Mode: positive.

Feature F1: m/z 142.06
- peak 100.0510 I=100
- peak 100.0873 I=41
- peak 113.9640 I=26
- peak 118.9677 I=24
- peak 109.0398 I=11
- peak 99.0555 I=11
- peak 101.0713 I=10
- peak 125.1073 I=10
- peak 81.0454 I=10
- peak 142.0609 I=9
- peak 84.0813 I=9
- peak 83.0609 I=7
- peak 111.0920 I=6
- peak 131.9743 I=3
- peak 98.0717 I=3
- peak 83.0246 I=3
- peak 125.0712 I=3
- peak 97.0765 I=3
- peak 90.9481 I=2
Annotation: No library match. No confident formula. Fragments with one fitting formula: 109.0398 C5H5N2O+, 99.0555 C4H7N2O+, 83.0609 C4H7N2+, 81.0454 C4H5N2+. Retention time: 9.0 min.

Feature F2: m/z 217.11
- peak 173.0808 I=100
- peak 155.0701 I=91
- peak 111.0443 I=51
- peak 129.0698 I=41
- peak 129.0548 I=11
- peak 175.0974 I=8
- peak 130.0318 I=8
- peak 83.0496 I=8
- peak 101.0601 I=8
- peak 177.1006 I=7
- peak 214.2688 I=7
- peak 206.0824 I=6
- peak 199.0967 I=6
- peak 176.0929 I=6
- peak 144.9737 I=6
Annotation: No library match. No confident formula. Fragments with one fitting formula: 83.0496 C5H7O+. Retention time: 9.3 min.

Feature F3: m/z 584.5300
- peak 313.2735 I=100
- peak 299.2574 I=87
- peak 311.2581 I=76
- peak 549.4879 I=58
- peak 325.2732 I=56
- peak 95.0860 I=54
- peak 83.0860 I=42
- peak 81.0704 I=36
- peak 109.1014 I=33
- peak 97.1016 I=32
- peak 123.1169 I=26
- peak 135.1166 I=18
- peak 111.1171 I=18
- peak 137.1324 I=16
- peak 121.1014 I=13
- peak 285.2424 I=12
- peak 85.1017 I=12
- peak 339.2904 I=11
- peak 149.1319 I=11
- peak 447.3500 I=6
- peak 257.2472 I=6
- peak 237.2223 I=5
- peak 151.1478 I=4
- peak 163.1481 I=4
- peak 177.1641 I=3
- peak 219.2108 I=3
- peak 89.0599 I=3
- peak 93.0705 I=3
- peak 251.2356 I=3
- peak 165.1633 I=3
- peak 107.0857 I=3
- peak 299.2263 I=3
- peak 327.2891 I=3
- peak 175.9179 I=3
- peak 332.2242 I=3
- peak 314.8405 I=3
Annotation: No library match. No confident formula. Fragments with one fitting formula: 149.1319 C11H17+, 137.1324 C10H17+, 135.1166 C10H15+, 123.1169 C9H15+, 121.1014 C9H13+, 111.1171 C8H15+, 109.1014 C8H13+, 97.1016 C7H13+, 95.0860 C7H11+, 85.1017 C6H13+, 83.0860 C6H11+, 81.0704 C6H9+. Retention time: 9.5 min.

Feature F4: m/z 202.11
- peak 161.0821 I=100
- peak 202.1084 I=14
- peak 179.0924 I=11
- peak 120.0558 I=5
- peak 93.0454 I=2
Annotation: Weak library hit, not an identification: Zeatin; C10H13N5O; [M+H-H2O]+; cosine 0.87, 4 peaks. No confident formula. Retention time: 8.9 min.

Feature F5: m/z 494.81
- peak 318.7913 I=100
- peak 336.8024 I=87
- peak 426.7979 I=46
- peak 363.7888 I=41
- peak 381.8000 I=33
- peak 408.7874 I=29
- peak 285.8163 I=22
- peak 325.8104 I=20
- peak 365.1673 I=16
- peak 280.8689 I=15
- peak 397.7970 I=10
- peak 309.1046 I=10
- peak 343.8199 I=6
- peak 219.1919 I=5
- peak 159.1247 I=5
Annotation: Likely inorganic or metal-containing ion. Retention time: 9.5 min.

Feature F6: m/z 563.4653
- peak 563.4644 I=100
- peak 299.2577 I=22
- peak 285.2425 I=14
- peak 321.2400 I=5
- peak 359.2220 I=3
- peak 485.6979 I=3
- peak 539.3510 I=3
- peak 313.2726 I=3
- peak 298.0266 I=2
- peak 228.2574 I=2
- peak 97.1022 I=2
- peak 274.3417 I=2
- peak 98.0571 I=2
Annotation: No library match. No confident formula. Fragments with one fitting formula: 97.1022 C7H13+. Retention time: 9.4 min.

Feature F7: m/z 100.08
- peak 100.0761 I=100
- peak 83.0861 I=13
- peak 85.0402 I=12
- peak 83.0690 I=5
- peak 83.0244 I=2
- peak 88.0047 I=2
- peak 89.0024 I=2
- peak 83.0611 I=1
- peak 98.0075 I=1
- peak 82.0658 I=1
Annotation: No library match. No confident formula. Retention time: 9.5 min.

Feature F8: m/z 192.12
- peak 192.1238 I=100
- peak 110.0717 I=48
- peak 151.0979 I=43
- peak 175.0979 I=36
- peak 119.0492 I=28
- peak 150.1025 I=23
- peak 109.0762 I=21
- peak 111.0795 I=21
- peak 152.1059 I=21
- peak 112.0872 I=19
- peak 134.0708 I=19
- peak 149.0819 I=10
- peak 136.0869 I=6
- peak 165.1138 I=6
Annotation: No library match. No confident formula. Retention time: 9.9 min.

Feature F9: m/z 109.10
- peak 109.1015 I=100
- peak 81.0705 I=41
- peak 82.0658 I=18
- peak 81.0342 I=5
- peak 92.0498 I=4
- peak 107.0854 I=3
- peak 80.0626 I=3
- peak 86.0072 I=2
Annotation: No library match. No confident formula. Fragments with one fitting formula: 107.0854 C8H11+, 81.0705 C6H9+. Retention time: 9.3 min.

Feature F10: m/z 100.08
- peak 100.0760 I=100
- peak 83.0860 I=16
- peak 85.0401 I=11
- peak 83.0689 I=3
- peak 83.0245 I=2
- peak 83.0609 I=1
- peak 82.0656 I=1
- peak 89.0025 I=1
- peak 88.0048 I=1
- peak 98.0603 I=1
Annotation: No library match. No confident formula. Retention time: 8.9 min.

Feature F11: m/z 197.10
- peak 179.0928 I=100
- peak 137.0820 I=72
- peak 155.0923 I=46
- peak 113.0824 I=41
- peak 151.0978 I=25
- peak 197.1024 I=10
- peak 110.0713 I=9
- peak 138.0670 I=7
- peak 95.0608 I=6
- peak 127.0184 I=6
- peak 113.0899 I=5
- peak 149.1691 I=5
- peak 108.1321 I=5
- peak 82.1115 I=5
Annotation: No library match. No confident formula. Fragments with one fitting formula: 155.0923 C6H11N4O+. Retention time: 9.1 min.

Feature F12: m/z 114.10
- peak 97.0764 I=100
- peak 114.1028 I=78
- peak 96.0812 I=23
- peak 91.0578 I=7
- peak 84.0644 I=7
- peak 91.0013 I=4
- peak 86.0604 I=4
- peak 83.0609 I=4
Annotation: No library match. No confident formula. Retention time: 9.1 min.

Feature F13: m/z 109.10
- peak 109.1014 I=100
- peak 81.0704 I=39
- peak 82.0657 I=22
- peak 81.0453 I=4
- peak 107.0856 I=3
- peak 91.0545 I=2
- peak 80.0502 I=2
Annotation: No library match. No confident formula. Fragments with one fitting formula: 107.0856 C8H11+, 81.0704 C6H9+. Retention time: 9.8 min.

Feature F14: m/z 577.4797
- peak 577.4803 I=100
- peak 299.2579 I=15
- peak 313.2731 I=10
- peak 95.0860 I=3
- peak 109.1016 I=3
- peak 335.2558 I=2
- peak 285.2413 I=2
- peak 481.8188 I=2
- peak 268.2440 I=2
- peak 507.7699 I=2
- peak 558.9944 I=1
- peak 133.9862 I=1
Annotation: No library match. No confident formula. Fragments with one fitting formula: 109.1016 C8H13+, 95.0860 C7H11+. Retention time: 9.6 min.

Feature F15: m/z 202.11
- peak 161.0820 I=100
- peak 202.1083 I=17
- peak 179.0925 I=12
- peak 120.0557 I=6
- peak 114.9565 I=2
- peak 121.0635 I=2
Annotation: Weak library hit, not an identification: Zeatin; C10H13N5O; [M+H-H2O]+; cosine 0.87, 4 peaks. No confident formula. Fragments with one fitting formula: 120.0557 C6H6N3+. Retention time: 9.9 min.

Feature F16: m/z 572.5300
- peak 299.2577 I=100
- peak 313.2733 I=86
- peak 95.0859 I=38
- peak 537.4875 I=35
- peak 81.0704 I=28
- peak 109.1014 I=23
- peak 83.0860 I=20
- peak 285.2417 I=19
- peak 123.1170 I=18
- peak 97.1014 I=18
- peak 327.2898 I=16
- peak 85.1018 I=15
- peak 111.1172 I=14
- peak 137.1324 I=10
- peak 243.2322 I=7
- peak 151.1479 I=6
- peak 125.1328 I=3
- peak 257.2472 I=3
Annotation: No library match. No confident formula. Fragments with one fitting formula: 151.1479 C11H19+, 137.1324 C10H17+, 123.1170 C9H15+, 111.1172 C8H15+, 109.1014 C8H13+, 97.1014 C7H13+, 95.0859 C7H11+, 85.1018 C6H13+, 83.0860 C6H11+, 81.0704 C6H9+. Retention time: 9.6 min.

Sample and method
Organism: Streptomyces albus
Mass spectrometer: Q Exactive
Preparation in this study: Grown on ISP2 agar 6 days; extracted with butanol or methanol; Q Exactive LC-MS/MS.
Time: 6 days
Medium: ISP2 agar
Extract: methanol
Strain: J1074
Dataset: Streptomyces albus J1074
